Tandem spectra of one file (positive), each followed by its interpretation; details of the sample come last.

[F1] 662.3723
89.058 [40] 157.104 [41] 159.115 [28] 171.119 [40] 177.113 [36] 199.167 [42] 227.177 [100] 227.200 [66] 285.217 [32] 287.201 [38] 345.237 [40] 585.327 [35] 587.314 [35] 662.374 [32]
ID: Best ion formula, uncertain: C32H56NO13+. This ion alone may not settle the call. tR 5.7 min.

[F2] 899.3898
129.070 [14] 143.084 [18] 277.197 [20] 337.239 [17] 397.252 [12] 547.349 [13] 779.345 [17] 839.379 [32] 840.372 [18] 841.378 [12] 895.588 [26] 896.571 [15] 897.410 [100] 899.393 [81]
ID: Best ion formula, uncertain: C41H64NaO20+. This scan alone may not settle the call. tR 5.7 min.

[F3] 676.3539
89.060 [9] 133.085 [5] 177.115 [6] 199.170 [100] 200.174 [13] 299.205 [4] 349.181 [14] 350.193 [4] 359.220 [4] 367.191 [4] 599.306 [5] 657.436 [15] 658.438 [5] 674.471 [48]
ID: Best ion formula, uncertain: C32H54NO14+. This ion alone may not settle the call. tR 5.7 min.

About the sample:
Organism or sample type: Homo sapiens
Mass spectrometer: maXis impact HD
Run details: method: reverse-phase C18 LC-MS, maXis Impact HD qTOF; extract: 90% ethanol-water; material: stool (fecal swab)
Title: American Gut Phase 1 - Metabolomics
Keywords: human, stool, fecal, metabolome
